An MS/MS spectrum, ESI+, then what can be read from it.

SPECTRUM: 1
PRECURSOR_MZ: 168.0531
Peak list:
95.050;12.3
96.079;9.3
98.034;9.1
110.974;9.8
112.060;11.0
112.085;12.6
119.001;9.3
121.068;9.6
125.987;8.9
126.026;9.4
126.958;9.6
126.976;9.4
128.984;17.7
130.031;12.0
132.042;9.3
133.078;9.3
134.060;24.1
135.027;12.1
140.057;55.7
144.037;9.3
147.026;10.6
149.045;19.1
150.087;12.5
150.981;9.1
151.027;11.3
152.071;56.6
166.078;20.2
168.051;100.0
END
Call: Precursor loses CO to 140.057. No confident formula. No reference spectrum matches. Elutes at 24 s.

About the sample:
Species: Veillonella oral taxon 158
Mass spectrometer: maXis
This injection: material: biofilm extract
Data set: LCMS data from oral isolates during in vitro metabolism of sugar and lactate
